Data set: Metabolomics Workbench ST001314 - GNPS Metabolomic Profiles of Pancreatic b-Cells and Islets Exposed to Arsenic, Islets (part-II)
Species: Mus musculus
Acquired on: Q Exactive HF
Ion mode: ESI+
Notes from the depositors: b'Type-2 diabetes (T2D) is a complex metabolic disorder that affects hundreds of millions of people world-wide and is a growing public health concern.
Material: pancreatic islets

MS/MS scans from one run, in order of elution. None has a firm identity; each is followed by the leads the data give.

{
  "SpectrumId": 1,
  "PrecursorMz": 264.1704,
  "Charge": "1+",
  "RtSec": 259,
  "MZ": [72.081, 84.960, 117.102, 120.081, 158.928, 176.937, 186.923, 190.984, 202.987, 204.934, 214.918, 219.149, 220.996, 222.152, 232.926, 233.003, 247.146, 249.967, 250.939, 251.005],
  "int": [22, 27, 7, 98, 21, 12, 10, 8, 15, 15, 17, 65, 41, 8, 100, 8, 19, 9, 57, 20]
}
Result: Likely formula C14H21N3O2 ([M+H]+, ion C14H22N3O2+). Some main peaks are unassigned, so the spectrum may be mixed.

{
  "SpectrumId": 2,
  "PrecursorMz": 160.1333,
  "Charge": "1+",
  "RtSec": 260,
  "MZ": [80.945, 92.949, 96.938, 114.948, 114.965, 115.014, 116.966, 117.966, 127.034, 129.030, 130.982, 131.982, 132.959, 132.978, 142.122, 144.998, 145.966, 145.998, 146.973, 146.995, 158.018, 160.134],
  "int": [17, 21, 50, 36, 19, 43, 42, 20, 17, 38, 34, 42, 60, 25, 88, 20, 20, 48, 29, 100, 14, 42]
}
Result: Best ion formula, uncertain: C8H18NO2+. Some main peaks are unassigned, so the spectrum may be mixed.

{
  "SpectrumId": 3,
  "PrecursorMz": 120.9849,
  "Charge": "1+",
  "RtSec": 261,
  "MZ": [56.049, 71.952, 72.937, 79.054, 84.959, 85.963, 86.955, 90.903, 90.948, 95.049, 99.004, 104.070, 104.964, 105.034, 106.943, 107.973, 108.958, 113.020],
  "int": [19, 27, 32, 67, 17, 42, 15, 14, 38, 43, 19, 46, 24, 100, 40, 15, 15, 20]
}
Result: No annotation.

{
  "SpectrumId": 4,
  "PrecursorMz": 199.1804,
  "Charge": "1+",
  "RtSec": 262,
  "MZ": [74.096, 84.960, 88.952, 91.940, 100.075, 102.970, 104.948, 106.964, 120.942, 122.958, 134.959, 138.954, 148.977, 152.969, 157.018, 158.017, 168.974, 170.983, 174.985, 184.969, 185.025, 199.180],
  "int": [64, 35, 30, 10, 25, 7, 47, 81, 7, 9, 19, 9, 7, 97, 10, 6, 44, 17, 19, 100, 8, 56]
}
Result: Likely formula C11H22N2O ([M+H]+, ion C11H23N2O+). Some main peaks are unassigned, so the spectrum may be mixed.

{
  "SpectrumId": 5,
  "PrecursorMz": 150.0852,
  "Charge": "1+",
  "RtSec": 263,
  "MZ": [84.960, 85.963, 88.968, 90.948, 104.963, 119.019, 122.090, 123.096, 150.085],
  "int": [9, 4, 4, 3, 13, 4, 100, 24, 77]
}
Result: Likely inorganic or metal-containing ion. A better scan would help confirm this. Estimated probability 0.78.

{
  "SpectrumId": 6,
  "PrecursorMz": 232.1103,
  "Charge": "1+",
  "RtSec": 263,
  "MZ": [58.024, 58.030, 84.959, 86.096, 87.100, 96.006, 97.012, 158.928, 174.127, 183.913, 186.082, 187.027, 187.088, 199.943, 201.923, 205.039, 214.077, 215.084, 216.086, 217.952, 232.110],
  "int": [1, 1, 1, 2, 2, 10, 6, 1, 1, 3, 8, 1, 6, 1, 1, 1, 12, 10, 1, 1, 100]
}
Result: Neutral losses: NH3 to 215.084, CH3NO to 187.088.

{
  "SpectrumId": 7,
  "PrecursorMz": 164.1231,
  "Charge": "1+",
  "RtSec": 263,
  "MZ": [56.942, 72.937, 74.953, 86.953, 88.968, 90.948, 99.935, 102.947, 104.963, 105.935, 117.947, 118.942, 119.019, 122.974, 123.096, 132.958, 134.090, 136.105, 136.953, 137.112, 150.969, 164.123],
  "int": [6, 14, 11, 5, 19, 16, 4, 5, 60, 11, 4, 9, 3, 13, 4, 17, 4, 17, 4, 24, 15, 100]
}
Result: Likely inorganic or metal-containing ion. Estimated probability 0.80.

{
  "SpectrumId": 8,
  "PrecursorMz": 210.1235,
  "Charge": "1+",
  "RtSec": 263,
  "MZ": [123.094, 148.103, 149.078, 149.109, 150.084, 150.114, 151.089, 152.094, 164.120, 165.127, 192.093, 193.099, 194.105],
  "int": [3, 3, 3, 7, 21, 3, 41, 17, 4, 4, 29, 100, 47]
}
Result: Best ion formula, uncertain: C10H16N3O2+.

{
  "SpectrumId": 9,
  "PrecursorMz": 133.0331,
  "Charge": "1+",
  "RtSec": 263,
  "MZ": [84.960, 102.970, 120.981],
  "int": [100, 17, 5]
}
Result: Likely inorganic or metal-containing ion. Estimated probability 0.80.

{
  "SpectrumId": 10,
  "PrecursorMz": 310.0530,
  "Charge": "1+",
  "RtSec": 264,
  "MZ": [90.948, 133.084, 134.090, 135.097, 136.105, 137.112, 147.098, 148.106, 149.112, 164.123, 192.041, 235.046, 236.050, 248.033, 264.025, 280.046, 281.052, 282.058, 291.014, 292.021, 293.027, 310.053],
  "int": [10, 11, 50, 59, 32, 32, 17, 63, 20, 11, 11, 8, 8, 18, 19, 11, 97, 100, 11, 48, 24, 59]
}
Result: Neutral losses: NH3 to 293.027, CO to 282.058.

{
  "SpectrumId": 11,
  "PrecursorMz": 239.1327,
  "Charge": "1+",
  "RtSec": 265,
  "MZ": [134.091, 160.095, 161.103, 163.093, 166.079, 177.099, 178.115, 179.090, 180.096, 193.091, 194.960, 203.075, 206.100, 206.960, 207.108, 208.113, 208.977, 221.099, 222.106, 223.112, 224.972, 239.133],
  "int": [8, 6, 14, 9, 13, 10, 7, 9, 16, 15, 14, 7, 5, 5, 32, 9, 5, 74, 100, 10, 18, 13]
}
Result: Neutral losses: NH3 to 222.106, CH4O to 207.108, C2H6O to 193.091.

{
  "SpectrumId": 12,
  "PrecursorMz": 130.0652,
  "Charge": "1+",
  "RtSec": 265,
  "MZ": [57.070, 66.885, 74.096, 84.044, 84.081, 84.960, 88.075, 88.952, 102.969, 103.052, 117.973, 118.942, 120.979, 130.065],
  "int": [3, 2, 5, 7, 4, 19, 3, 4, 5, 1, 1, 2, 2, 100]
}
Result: Best ion formula, uncertain: C9H8N+. This spectrum alone may not be enough to confirm it.

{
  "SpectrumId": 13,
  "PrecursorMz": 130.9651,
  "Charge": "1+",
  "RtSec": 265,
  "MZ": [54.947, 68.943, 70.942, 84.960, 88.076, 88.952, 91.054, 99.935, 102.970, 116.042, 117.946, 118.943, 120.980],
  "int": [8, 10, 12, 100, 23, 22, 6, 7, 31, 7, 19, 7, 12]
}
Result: Likely inorganic or metal-containing ion. Estimated probability 0.80.

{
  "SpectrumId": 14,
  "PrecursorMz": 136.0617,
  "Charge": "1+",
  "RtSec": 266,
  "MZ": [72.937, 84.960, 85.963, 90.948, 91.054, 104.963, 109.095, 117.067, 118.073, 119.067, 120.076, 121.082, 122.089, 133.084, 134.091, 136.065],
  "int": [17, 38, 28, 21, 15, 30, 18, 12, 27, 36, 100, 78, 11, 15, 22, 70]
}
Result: Best ion formula, uncertain: C5H6N5+.

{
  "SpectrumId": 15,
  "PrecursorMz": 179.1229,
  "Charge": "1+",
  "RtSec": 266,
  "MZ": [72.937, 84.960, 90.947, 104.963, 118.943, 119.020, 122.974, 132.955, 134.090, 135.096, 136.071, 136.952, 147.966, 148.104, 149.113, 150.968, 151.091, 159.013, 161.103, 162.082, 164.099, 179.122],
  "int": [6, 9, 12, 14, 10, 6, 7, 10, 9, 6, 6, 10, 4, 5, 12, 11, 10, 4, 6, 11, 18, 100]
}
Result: Neutral losses: C2H4 to 151.091, CH2O to 149.113.

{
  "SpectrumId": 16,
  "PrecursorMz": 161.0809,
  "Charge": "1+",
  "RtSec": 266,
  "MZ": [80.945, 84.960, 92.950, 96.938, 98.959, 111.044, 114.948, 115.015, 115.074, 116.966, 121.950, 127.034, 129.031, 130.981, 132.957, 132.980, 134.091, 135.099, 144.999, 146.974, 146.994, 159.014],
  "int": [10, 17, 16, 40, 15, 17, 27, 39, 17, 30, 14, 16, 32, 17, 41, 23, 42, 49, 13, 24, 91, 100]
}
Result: Likely formula C7H12O4 ([M+H]+, ion C7H13O4+). Some main peaks are unassigned, so the spectrum may be mixed.

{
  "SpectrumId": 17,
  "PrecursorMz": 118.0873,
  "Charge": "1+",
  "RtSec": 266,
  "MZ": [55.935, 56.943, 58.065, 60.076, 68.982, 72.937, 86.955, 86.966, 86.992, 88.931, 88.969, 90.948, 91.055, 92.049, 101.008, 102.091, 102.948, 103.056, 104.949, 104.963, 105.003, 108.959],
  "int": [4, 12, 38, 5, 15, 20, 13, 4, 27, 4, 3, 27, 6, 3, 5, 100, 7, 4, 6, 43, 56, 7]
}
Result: Neutral losses: C2H4O2 to 58.065.

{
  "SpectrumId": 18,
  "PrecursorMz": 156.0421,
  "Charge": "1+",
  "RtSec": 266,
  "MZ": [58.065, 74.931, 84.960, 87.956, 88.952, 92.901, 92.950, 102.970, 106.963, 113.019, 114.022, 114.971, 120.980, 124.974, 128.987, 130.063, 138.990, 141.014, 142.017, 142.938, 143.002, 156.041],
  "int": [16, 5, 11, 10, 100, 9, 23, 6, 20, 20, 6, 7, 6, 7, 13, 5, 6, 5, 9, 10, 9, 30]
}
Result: Neutral losses: H3PO4 to 58.065.

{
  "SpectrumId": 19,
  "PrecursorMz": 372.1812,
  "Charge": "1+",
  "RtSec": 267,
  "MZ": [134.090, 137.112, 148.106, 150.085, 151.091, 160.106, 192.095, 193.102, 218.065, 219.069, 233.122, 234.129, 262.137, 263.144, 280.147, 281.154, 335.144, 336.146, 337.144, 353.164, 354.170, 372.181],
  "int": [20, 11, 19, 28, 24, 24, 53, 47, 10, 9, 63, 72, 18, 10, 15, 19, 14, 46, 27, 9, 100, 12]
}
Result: Neutral losses: H2O to 354.170, H2O + NH3 to 337.144.

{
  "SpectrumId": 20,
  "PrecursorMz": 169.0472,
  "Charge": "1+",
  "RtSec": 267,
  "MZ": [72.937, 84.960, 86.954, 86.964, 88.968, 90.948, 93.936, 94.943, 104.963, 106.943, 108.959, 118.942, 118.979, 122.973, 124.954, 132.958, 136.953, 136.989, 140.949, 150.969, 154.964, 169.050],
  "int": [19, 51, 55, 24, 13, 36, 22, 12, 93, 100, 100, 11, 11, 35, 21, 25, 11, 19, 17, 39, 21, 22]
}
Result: Likely inorganic or metal-containing ion. Estimated probability 0.80.

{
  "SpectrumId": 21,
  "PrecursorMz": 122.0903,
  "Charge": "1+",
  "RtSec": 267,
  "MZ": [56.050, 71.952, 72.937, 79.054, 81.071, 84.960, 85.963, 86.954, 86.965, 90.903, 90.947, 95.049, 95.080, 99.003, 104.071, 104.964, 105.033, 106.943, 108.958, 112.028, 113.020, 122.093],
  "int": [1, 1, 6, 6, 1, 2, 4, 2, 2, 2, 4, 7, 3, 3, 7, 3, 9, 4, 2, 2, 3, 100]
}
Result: Neutral losses: HCN to 95.080.

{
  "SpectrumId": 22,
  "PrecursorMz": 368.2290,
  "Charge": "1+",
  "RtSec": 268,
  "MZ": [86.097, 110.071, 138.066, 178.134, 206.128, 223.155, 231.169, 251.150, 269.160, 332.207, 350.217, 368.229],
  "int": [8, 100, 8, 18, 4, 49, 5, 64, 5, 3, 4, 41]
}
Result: Main product ions: 251.150 C12H19N4O2+, 223.155 C11H19N4O+, 110.071 C5H8N3+. [M+H]+ of C17H29N5O4; a weak lead is CC(C)CC(NC(=O)C(N)Cc1cnc[nH]1)C(=O)NC(C(=O)O)C(C)C or something close to it. Estimated probability 0.51.
Possible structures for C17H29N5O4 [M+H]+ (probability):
  CC(C)CC(NC(=O)C(N)Cc1cnc[nH]1)C(=O)NC(C(=O)O)C(C)C (7%)
  CCC(C)C(NC(=O)C(N)Cc1cnc[nH]1)C(=O)NC(C(=O)O)C(C)C (3%)
  not listed (90%)
